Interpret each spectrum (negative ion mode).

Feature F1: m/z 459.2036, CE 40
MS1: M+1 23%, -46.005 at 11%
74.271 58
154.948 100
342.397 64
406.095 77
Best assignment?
Tentative composition C25H31O8-. A better scan would help confirm this. Some main peaks are unassigned, so the spectrum may be mixed. tR 12.8 min.

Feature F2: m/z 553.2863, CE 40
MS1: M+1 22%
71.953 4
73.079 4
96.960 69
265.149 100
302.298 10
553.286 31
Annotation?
Candidate ion formulas, none certain: C29H45O8S-, score 0.39. tR 13.7 min.

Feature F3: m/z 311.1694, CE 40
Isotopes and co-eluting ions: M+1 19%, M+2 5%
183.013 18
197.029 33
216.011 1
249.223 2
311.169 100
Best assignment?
C17H27O3S-; most likely C17H28O3S as [M-H]-. No structure assigned. Likely class: Benzene and substituted derivatives. A better scan would help confirm this. Confidence 0.92. tR 13.8 min.
Ranked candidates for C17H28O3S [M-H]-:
  4-undecan-3-ylbenzenesulfonic acid, CCCCCCCCC(CC)c1ccc(S(=O)(=O)O)cc1: 0.05
  4-undecan-4-ylbenzenesulfonic acid, CCCCCCCC(CCC)c1ccc(S(=O)(=O)O)cc1 (in silico): 0.04
  C11-LAS, CCCCCCC(CCCC)c1ccc(S(=O)(=O)O)cc1: 0.03
  something else: 0.88

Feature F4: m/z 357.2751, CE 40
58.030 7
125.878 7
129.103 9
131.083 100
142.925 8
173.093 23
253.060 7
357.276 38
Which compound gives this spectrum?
Main product ions: 173.093 C7H13N2O3-, 131.083 C5H11N2O2-, 129.103 C6H13N2O-, 58.030 C2H4NO-. Tentative composition C19H37N2O4-. Confidence 0.69. The spectrum may be mixed. tR 13.5 min.

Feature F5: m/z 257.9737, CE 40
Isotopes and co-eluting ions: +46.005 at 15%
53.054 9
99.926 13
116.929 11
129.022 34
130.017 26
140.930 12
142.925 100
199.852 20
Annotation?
Reads as inorganic or metal-containing ion. Confidence 0.65. tR 12.6 min.

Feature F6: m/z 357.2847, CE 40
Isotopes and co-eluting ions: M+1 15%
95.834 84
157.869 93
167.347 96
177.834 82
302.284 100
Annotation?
Tentative composition C20H38NO4-. The selected precursor is its M+1 isotope peak. tR 13.7 min.

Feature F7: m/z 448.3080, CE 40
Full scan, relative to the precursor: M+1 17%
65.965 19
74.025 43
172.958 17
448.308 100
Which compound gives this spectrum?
C26H42NO5-; most likely C26H43NO5 as [M-H]-. No structure assigned. Confidence 0.77. tR 13.2 min.
Ranked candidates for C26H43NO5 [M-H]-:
  glycodeoxycholic acid, CC(CCC(=O)NCC(=O)O)C1CCC2C3CCC4CC(O)CCC4(C)C3CC(O)C12C: 0.38
  Glycohyodeoxycholic acid, CC(CCC(=O)NCC(=O)O)C1CCC2C3CC(O)C4CC(O)CCC4(C)C3CCC12C: 0.09
  CC(CCC(=O)O)C1CCC2C3C(O)CC4CC(OC(=O)CN)CCC4(C)C3CCC12C: 0.04
  something else: 0.49

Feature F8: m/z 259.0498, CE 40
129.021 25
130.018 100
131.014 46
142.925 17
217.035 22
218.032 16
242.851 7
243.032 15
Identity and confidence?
Candidate ion formulas, none certain: C9H12N2O5P-, score 0.20; C10H12ClN2O4-, score 0.17. The spectrum may be mixed. tR 13.1 min.

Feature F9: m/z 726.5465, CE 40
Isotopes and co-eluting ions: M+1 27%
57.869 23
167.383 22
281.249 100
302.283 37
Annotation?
A weak lead: PE O-36:3, C41H78NO7P, [M-H]-. Confidence 0.52. tR 13.8 min.

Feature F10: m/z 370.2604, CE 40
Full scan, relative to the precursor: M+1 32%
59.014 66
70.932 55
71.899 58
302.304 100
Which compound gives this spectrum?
Tentative composition C20H36NO5-. A better scan would help confirm this. Some main peaks are unassigned, so the spectrum may be mixed. tR 13.5 min.

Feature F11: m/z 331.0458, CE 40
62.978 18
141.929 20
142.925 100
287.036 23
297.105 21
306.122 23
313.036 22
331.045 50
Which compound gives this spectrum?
Candidate ion formulas, none certain: C16H16BrN2O-, score 0.09. tR 13.5 min.

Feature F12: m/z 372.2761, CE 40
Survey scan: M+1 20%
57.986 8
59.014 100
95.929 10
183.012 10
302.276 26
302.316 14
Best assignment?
Tentative composition C20H38NO5-. A better scan would help confirm this. Confidence 0.87. tR 13.7 min.

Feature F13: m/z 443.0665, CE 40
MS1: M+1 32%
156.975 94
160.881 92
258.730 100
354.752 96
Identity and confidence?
Reads as inorganic or metal-containing ion. Confidence 0.65. tR 13.3 min.

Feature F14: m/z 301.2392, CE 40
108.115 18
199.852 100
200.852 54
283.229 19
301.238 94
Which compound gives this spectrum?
Tentative composition C17H33O4-. The spectrum may be mixed. tR 13.0 min.

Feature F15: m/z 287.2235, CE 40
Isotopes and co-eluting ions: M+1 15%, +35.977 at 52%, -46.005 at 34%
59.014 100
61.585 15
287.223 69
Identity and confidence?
Ion formula C16H31O4-; adduct and structure open. A better scan would help confirm this. Confidence 0.94. tR 13.9 min.

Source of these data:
Sample origin: Mus musculus
Mass spectrometer: Thermo Q Exactive HF hybrid Orbitrap
Genotype: wild type
Strain: FVB129 (wild-type control for FMR1)
Material: anterior cingulate cortex
Sample metadata: sample source: Anterior Cingulate Cortex; treatment: WT; chromatography: Reversed phase; Thermo Hypersil GOLD aQ (100 x 2.1mm,1.9um)
Title: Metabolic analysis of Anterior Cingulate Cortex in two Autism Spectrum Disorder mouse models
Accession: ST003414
